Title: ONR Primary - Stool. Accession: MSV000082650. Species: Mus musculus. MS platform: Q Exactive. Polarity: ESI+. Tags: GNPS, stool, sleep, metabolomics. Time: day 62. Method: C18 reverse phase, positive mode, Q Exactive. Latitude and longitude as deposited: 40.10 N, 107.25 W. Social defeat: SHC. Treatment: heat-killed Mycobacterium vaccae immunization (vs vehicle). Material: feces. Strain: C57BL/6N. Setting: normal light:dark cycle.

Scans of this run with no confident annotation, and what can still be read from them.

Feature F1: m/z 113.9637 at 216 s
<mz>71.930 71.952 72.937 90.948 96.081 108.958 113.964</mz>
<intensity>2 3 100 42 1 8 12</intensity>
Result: Reads as iron adduct ion (FeC2H4NO+).

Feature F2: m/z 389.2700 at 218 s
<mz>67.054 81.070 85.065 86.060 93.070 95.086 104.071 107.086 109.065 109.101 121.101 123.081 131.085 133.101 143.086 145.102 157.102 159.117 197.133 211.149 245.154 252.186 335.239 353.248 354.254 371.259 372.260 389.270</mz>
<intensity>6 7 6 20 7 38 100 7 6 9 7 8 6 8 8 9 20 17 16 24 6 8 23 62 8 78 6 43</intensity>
<ion>"C5H7+" "C6H9+" "C5H9O+" "" "C7H9+" "C7H11+" "" "C8H11+" "C7H9O+" "C8H13+" "C9H13+" "C8H11O+" "C10H11+" "C10H13+" "C11H11+" "C11H13+" "C12H13+" "C12H15+" "C15H17+" "C16H19+" "C16H21O2+" "" "" "C24H33O2+ loss of 2 H2O" "" "C24H35O3+ loss of H2O" "" "C24H37O4+ precursor"</ion>
Result: Tentative composition C24H37O4+. Likely class: Steroids and steroid derivatives.

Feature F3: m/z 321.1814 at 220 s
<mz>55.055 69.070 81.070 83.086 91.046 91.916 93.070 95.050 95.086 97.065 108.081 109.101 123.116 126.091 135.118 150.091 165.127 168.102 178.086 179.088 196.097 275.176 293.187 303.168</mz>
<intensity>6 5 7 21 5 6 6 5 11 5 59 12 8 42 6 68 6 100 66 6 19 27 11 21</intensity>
<ion>"C4H7+" "C5H9+" "C6H9+" "C6H11+" "" "" "C7H9+" "C6H7O+" "C7H11+" "C6H9O+" "C7H10N+" "C8H13+" "C9H15+" "C7H12NO+" "C10H15+" "C9H12NO+" "C11H17O+" "C9H14NO2+" "C10H12NO2+" "" "C10H14NO3+" "C16H23N2O2+ loss of CH2O2" "C16H25N2O3+ loss of CO" ""</ion>
Result: Likely formula C17H24N2O4 ([M+H]+, ion C17H25N2O4+).

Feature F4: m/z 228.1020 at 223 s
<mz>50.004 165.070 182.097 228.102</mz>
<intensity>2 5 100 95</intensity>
<ion>"" "C13H9+ loss of CH5NO2" "C13H12N+ loss of CH2O2" "C14H14NO2+ precursor"</ion>
Result: Likely formula C14H13NO2 ([M+H]+, ion C14H14NO2+).

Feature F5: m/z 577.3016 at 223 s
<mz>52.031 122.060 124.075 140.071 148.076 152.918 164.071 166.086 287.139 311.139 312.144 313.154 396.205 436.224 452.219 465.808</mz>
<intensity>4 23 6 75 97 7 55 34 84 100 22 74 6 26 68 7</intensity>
<ion>"" "C7H8NO+" "C7H10NO+" "C7H10NO2+" "C9H10NO+" "" "C9H10NO2+" "C9H12NO2+" "C16H19N2O3+" "C18H19N2O3+" "" "C18H21N2O3+" "" "C25H30N3O4+" "C25H30N3O5+" ""</ion>
Result: Tentative composition C32H41N4O6+.

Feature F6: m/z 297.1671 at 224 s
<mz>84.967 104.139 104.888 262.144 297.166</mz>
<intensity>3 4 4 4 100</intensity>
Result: Tentative composition C14H26NaO5+. This scan alone may not settle the call.

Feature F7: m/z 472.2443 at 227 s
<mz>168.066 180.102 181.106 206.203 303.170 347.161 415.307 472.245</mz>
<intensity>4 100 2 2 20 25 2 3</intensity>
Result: Ranked ion formulas (unconfirmed): C25H34N3O6+ 0.43.

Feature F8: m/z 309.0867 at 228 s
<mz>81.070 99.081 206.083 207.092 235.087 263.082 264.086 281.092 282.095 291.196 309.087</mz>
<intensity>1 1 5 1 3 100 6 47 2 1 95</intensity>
<ion>"" "" "" "" "" "C16H11N2O2+ loss of CH2O2" "" "C16H13N2O3+ loss of CO" "" "" "C17H13N2O4+ precursor"</ion>
Result: [M+H]+ of C17H12N2O4, probably Flazin, O=C(O)c1cc2c([nH]c3ccccc32)c(-c2ccc(CO)o2)n1.
Ranked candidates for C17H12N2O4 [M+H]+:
  Flazin, O=C(O)c1cc2c([nH]c3ccccc32)c(-c2ccc(CO)o2)n1: 0.76
  something else: 0.24

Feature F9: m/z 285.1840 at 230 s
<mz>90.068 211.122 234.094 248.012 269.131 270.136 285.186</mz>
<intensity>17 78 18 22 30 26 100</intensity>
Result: Tentative composition C19H25O2+. This scan alone may not settle the call.

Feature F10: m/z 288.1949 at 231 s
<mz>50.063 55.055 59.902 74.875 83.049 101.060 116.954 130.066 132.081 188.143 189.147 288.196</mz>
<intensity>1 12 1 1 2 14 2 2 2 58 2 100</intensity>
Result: Ranked ion formulas (unconfirmed): C18H26NO2+ 0.54. Top candidate: [M+H]+ of C18H25NO2. Under C18H26NO2+: main product ions: 188.143 C13H18N+, 101.060 C5H9O2+, 83.049 C5H7O+, 55.055 C4H7+.

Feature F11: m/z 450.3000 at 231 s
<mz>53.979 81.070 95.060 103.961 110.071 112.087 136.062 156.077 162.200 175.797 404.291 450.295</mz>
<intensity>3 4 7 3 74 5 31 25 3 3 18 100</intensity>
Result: Low-mass fragments fit 156.077 C6H10N3O2+, 136.062 C5H6N5+, 112.087 C5H10N3+, 110.071 C5H8N3+, 95.060 C5H7N2+.

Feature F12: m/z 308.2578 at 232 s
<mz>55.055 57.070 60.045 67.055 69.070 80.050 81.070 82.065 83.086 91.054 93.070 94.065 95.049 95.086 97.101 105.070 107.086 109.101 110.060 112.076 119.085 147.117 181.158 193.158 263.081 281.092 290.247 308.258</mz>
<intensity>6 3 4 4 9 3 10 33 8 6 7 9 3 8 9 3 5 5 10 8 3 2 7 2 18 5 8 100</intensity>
<ion>"C4H7+" "C4H9+" "C2H6NO+" "C5H7+" "C5H9+" "C5H6N+" "C6H9+" "C5H8N+" "C6H11+" "C7H7+" "C7H9+" "C6H8N+" "C6H7O+" "C7H11+" "C7H13+" "C8H9+" "C8H11+" "C8H13+" "C6H8NO+" "C6H10NO+" "C9H11+" "C11H15+" "C12H21O+" "C13H21O+" "" "" "C19H32NO+ loss of H2O" "C19H34NO2+ precursor"</ion>
Result: Composition C19H34NO2+; not identified further. This scan alone may not settle the call.
Ranked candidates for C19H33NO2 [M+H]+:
  CCC=C(C)C(O)CC(C)C=C1CN2CCCC2C(C)(O)C1: 0.13
  3-methyl-4-tridecyl-1H-pyrrole-2-carboxylic acid, CCCCCCCCCCCCCc1c[nH]c(C(=O)O)c1C: 0.07
  COC(C(C)C(C)C(O)C1=CCC(C)C=C1)C1CCCN1C: 0.06
  something else: 0.74

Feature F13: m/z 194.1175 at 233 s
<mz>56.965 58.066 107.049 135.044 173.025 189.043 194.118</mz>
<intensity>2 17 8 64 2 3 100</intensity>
<ion>"" "C3H8N+" "C7H7O+ loss of C4H9NO" "C8H7O2+ loss of C3H9N" "" "" "C11H16NO2+ precursor"</ion>
Result: Tentatively (4-carboxyphenyl)methyl-trimethylazanium, C[N+](C)(C)Cc1ccc(C(=O)O)cc1 (C11H16NO2, [M]+).
Ranked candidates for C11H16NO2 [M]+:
  (4-carboxyphenyl)methyl-trimethylazanium, C[N+](C)(C)Cc1ccc(C(=O)O)cc1: 0.58
  (3-carboxyphenyl)methyl-trimethylazanium, C[N+](C)(C)Cc1cccc(C(=O)O)c1: 0.06
  something else: 0.36

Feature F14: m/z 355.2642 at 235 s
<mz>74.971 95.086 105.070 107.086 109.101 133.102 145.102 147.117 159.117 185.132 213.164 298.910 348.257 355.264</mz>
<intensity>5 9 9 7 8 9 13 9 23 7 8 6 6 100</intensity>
<ion>"" "C7H11+" "C8H9+" "C8H11+" "C8H13+" "C10H13+" "C11H13+" "C11H15+" "C12H15+" "C14H17+" "C16H21+" "" "" "C24H35O2+ precursor"</ion>
Result: Composition C24H35O2+; not identified further. Likely class: Steroids and steroid derivatives. This scan alone may not settle the call.

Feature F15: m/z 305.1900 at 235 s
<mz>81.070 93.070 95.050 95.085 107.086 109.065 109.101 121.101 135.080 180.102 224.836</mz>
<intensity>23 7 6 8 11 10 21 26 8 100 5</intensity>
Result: Low-mass fragments fit 135.080 C9H11O+, 121.101 C9H13+, 109.101 C8H13+, 109.065 C7H9O+, 107.086 C8H11+, 95.085 C7H11+, 95.050 C6H7O+, 93.070 C7H9+, 81.070 C6H9+.

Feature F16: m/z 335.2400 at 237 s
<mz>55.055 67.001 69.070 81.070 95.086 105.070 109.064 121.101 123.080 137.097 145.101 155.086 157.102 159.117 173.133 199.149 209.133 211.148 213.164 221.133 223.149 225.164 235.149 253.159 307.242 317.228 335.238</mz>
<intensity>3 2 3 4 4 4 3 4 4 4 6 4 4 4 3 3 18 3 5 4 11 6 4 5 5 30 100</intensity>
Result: Low-mass fragments fit 173.133 C13H17+, 159.117 C12H15+, 145.101 C11H13+, 137.097 C9H13O+, 123.080 C8H11O+, 121.101 C9H13+, 105.070 C8H9+, 95.086 C7H11+, 81.070 C6H9+, 69.070 C5H9+, 55.055 C4H7+.

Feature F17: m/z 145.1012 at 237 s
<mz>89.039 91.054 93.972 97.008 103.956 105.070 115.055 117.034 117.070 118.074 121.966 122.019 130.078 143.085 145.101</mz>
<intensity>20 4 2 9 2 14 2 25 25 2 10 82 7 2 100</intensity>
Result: Composition C11H13+; not identified further.

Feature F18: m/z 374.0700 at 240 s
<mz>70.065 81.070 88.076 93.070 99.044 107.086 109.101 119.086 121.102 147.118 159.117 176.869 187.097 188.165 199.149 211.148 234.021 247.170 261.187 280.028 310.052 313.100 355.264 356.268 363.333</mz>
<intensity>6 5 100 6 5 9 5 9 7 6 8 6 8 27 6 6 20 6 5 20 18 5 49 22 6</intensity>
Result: Low-mass fragments fit 159.117 C12H15+, 121.102 C9H13+, 119.086 C9H11+, 109.101 C8H13+, 107.086 C8H11+, 99.044 C5H7O2+, 93.070 C7H9+, 88.076 C4H10NO+, 70.065 C4H8N+.

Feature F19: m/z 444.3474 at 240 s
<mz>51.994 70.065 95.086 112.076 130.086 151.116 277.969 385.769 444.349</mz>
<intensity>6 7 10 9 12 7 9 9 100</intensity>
<ion>"C3O+•" "C4H8N+" "C7H11+" "C6H10NO+" "C6H12NO2+" "" "" "" "C28H46NO3+ precursor"</ion>
Result: Tentative composition C28H46NO3+.
Ranked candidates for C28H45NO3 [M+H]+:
  CC1=C2CC3C(CCC4CC(O)CCC43C)C2CCC2(C1)OC1CC(C)CN(O)C1C2C: 0.10
  CCCCCCCCOc1ccc(C2CCCC(CC)(N3CCC(C(=O)O)CC3)C2)cc1: 0.06
  something else: 0.84
